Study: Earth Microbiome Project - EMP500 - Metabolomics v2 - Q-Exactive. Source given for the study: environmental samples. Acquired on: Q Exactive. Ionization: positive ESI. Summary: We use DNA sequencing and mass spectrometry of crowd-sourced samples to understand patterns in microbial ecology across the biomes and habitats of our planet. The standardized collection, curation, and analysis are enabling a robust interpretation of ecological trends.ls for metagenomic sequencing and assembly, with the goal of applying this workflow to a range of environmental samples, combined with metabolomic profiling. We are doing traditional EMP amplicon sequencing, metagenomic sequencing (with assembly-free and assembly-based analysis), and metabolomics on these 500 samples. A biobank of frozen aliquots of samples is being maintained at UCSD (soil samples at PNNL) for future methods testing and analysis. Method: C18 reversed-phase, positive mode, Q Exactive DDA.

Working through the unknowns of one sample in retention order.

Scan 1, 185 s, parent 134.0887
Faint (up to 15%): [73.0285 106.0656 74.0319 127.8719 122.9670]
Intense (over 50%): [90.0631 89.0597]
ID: Best ion formula, uncertain: C6H13O3+. What was isolated is the M+1 isotope of that ion.

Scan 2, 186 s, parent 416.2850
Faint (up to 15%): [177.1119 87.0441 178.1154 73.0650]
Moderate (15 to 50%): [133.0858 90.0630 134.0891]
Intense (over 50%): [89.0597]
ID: Likely formula C18H38O9 ([M+NH4]+, ion C18H42NO9+). Likely class: Organooxygen compounds. Confidence 0.77.
Chance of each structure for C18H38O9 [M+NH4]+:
3,6,9,12,15,18,21,24-octaoxahexacosan-1-ol, CCOCCOCCOCCOCCOCCOCCOCCOCCO, p=0.48
OCCOCCOCCOCCCCOCCOCCOCCOCCO, p=0.06
not listed, p=0.46
Fragment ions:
m/z 87.0441 C4H7O2+
m/z 89.0597 C4H9O2+
m/z 133.0858 C6H13O3+
m/z 177.1119 C8H17O4+

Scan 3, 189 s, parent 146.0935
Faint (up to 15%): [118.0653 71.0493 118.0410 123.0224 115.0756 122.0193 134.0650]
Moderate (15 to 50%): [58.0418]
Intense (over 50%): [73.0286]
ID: Fragments with one fitting formula: 73.0286 C3H5O2+, 71.0493 C4H7O+.
